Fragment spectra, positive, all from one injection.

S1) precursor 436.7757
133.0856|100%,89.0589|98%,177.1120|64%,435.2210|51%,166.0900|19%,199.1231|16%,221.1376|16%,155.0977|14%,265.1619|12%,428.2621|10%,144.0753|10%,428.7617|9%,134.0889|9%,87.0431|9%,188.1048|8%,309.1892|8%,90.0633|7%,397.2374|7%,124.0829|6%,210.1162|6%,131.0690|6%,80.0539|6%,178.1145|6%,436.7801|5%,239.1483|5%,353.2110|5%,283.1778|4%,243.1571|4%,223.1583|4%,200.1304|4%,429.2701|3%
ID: By mass alone: 144.0753 C5H10N3O2+, 133.0856 C6H13O3+, 89.0589 C4H9O2+, 87.0431 C4H7O2+. Often a marker: 133.0856 (polyethylene glycol unit), 89.0589 (polyethylene glycol unit); isomers are possible. Observed at 3.3 min.

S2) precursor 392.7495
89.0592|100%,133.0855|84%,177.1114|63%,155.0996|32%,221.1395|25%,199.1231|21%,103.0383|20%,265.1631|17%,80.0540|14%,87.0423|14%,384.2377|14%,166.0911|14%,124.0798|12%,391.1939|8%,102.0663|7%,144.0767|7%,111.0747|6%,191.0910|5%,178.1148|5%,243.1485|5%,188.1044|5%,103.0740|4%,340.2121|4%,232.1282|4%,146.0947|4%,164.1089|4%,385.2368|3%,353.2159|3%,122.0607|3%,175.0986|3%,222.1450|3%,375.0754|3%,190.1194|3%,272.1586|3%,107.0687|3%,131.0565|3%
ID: By mass alone: 103.0383 C4H7O3+, 89.0592 C4H9O2+. Often a marker: 89.0592 (polyethylene glycol unit); isomers are possible. Observed at 3.2 min.

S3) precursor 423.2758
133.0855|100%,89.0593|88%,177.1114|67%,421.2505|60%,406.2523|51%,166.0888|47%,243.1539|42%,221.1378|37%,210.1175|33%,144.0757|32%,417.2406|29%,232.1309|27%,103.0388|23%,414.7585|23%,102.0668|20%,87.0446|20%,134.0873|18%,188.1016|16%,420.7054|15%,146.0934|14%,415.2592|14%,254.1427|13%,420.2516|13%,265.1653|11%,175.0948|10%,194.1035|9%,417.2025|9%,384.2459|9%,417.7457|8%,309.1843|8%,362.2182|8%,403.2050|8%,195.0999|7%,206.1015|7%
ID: By mass alone: 144.0757 C5H10N3O2+, 103.0388 C4H7O3+, 89.0593 C4H9O2+, 87.0446 C4H7O2+. Often a marker: 89.0593 (polyethylene glycol unit); isomers are possible. Ranked ion formulas (unconfirmed): C17H39N6O4S+ (score 0.08, explains 72%). Observed at 3.3 min.

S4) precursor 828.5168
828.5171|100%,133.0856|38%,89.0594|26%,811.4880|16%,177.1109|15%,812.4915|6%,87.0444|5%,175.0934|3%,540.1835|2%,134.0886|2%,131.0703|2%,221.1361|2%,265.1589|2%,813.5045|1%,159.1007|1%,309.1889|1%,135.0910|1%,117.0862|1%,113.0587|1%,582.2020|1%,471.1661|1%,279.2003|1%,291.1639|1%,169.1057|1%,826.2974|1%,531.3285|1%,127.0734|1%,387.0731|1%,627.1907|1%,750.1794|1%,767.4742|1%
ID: [M+NH4]+ of C36H74O19; best candidate, uncertain: OCCOCCOCCOCCOCCOCCOCCOCCOCCOCCOCCOCCOCCOCCOCCOCCOCCOCCO. Class: Organooxygen compounds. Confidence 0.65. Observed at 3.3 min.
Candidates for C36H74O19 [M+NH4]+, with the chance of each: OCCOCCOCCOCCOCCOCCOCCOCCOCCOCCOCCOCCOCCOCCOCCOCCOCCOCCO 0.65; not listed 0.35
Fragment ions: m/z 828.5171 C36H78NO19+ (precursor); m/z 811.4880 C36H75O19+; m/z 265.1589 C19H21O+; m/z 221.1361 C10H21O5+; m/z 177.1109 C8H17O4+; m/z 133.0856 C6H13O3+; m/z 131.0703 C6H11O3+; m/z 89.0594 C4H9O2+; m/z 87.0444 C4H7O2+

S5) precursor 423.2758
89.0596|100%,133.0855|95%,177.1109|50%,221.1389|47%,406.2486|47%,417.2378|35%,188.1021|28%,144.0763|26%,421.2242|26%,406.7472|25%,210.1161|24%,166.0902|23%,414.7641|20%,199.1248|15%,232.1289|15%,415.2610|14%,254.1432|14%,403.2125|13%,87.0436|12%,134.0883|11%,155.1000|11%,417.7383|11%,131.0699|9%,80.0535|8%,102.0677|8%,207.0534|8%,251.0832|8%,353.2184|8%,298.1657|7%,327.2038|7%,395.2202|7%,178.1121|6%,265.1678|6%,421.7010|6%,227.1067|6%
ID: Mass differences fit NH3 to 406.2486. By mass alone: 131.0699 C6H11O3+, 89.0596 C4H9O2+, 87.0436 C4H7O2+. Often a marker: 89.0596 (polyethylene glycol unit); isomers are possible. Observed at 3.2 min.

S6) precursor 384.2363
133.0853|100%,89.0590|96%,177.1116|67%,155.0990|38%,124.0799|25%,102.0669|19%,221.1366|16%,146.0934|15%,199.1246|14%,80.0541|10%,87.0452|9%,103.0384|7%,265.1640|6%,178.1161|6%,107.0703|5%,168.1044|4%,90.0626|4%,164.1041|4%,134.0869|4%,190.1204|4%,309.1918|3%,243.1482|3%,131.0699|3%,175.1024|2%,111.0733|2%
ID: By mass alone: 103.0384 C4H7O3+, 89.0590 C4H9O2+. Often a marker: 89.0590 (polyethylene glycol unit); isomers are possible. Ranked ion formulas (unconfirmed): C20H34NO6+ (score 0.11, explains 61%). Observed at 3.2 min.

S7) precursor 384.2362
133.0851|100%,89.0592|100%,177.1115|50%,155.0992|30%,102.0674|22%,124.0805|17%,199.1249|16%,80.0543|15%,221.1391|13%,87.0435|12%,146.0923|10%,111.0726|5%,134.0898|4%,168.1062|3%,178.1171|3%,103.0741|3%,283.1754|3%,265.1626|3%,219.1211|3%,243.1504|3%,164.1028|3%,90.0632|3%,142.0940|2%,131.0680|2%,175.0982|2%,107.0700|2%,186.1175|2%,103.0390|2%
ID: By mass alone: 89.0592 C4H9O2+, 87.0435 C4H7O2+. Often a marker: 89.0592 (polyethylene glycol unit); isomers are possible. Ranked ion formulas (unconfirmed): C20H34NO6+ (score 0.18, explains 64%). Observed at 3.2 min.

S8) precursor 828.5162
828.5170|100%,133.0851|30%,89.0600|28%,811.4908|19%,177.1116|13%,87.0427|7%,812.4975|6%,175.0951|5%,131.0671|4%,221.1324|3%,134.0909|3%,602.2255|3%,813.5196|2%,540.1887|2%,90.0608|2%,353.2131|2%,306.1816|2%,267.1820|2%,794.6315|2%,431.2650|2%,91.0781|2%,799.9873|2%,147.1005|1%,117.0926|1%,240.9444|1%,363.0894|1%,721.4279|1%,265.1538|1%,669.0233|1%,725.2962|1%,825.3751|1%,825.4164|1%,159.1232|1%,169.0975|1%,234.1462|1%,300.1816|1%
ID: [M+NH4]+ of C36H74O19; best candidate, uncertain: OCCOCCOCCOCCOCCOCCOCCOCCOCCOCCOCCOCCOCCOCCOCCOCCOCCOCCO. Class: Organooxygen compounds. Confidence 0.62. Observed at 3.2 min.
Candidates for C36H74O19 [M+NH4]+, with the chance of each: OCCOCCOCCOCCOCCOCCOCCOCCOCCOCCOCCOCCOCCOCCOCCOCCOCCOCCO 0.62; not listed 0.38
Fragment ions: m/z 828.5170 C36H78NO19+ (precursor); m/z 811.4908 C36H75O19+; m/z 363.0894 C14H19O11+; m/z 240.9444 C4HO12+; m/z 221.1324 C17H17+; m/z 177.1116 C8H17O4+; m/z 175.0951 C8H15O4+; m/z 147.1005 C7H15O3+; m/z 133.0851 C6H13O3+; m/z 89.0600 C4H9O2+; m/z 87.0427 C4H7O2+

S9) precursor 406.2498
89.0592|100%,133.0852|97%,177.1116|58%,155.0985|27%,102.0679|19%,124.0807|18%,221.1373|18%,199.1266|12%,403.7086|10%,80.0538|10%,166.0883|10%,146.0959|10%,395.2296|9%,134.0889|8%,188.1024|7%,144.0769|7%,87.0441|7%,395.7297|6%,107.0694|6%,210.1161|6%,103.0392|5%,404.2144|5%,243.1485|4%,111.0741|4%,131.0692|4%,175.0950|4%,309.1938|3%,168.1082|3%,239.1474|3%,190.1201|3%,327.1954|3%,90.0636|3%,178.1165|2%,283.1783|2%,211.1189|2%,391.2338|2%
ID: By mass alone: 146.0959 C10H12N+, 107.0694 C4H11O3+, 103.0392 C4H7O3+, 89.0592 C4H9O2+, 87.0441 C4H7O2+. Often a marker: 89.0592 (polyethylene glycol unit); isomers are possible. Observed at 3.2 min.

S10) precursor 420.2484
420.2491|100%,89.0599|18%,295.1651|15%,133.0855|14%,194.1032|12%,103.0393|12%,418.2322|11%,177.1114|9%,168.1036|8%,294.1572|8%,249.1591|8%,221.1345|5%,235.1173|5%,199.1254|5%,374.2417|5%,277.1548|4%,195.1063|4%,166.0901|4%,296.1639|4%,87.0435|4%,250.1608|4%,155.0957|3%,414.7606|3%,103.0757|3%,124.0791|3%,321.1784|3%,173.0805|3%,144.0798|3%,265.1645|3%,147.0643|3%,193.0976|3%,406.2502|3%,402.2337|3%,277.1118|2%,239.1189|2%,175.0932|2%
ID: Tentative composition C22H34N3O5+. A better scan would help confirm this. Confidence 0.73. Observed at 3.3 min.
Fragment ions: m/z 420.2491 C22H34N3O5+ (precursor); m/z 374.2417 C21H32N3O3+; m/z 321.1784 C17H25N2O4+; m/z 296.1639 C19H22NO2+; m/z 295.1651 C15H23N2O4+; m/z 294.1572 C15H22N2O4+•; m/z 277.1548 C15H21N2O3+; m/z 265.1645 C15H23NO3+•; m/z 249.1591 C14H21N2O2+; m/z 194.1032 C10H14N2O2+•; m/z 173.0805 C8H13O4+; m/z 147.0643 C6H11O4+; m/z 144.0798 C10H10N+; m/z 103.0757 C5H11O2+; m/z 103.0393 C4H7O3+; m/z 87.0435 C4H7O2+

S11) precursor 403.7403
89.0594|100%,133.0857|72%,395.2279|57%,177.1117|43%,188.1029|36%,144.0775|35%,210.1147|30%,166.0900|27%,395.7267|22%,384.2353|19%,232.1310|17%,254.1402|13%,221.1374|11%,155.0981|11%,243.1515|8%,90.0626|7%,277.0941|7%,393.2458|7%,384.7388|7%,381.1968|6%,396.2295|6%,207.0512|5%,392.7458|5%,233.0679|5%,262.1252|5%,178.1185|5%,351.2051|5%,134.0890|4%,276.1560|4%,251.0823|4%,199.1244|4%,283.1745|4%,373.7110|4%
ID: By mass alone: 133.0857 C6H13O3+, 89.0594 C4H9O2+. Often a marker: 133.0857 (polyethylene glycol unit), 89.0594 (polyethylene glycol unit); isomers are possible. Observed at 3.2 min.

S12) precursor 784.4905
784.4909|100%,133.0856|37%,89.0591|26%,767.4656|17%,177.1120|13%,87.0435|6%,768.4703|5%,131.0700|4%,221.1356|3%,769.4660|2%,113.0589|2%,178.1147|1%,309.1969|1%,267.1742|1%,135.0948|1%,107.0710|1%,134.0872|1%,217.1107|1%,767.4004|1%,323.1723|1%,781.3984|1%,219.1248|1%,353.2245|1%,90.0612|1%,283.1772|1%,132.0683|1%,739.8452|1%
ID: [M+NH4]+ of C34H70O18, probably HO-PEG17-OH, OCCOCCOCCOCCOCCOCCOCCOCCOCCOCCOCCOCCOCCOCCOCCOCCOCCO. Class: Organooxygen compounds. Confidence 0.80. Observed at 3.2 min.
Candidates for C34H70O18 [M+NH4]+, with the chance of each: HO-PEG17-OH, OCCOCCOCCOCCOCCOCCOCCOCCOCCOCCOCCOCCOCCOCCOCCOCCOCCO 0.80; not listed 0.20
Fragment ions: m/z 784.4909 C34H74NO18+ (precursor); m/z 177.1120 C8H17O4+ (*CCOCCOCCOCCO); m/z 133.0856 C6H13O3+ (*CCOCCOCCO); m/z 131.0700 C6H11O3+; m/z 113.0589 C6H9O2+; m/z 89.0591 C4H9O2+ (*CCOCCO); m/z 87.0435 C4H7O2+

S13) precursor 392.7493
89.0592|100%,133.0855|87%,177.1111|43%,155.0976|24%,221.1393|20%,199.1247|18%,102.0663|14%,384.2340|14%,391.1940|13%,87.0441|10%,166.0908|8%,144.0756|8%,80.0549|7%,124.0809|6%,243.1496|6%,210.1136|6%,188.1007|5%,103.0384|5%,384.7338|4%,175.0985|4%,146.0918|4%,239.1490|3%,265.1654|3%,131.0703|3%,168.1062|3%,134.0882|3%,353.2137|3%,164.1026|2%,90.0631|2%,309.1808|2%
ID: By mass alone: 144.0756 C5H10N3O2+, 103.0384 C4H7O3+, 89.0592 C4H9O2+, 87.0441 C4H7O2+. Often a marker: 89.0592 (polyethylene glycol unit); isomers are possible. Observed at 3.2 min.

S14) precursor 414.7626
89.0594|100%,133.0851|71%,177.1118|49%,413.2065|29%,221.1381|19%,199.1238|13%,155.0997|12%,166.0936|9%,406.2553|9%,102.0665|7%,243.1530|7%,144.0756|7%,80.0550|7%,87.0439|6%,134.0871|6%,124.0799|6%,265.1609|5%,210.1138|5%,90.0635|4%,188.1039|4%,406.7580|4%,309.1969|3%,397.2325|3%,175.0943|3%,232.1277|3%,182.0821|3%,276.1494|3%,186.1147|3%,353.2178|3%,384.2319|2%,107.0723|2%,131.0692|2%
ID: By mass alone: 144.0756 C5H10N3O2+, 89.0594 C4H9O2+, 87.0439 C4H7O2+. Often a marker: 89.0594 (polyethylene glycol unit); isomers are possible. Observed at 3.2 min.

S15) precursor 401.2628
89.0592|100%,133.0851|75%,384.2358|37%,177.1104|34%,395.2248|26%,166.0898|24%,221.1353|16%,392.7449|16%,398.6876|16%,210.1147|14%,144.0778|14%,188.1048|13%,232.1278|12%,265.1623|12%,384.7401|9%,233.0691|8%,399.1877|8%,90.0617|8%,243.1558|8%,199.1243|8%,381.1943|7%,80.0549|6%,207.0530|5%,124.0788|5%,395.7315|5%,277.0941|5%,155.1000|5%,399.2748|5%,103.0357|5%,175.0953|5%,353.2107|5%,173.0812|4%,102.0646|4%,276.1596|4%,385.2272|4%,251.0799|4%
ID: Tentative composition C20H37N2O6+. A better scan would help confirm this. Confidence 0.51. Observed at 3.2 min.
Fragment ions: m/z 384.2358 C20H34NO6+; m/z 265.1623 C12H25O6+; m/z 210.1147 C14H14N2+•; m/z 177.1104 C8H17O4+; m/z 175.0953 C8H15O4+; m/z 133.0851 C6H13O3+; m/z 89.0592 C4H9O2+

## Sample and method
Organism: Homo sapiens
Instrument: maXis impact HD
Material: stool (fecal swab)
Method: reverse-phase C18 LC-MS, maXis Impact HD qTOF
Extract: 90% ethanol-water
Data set: American Gut Phase 1 - Metabolomics
Repository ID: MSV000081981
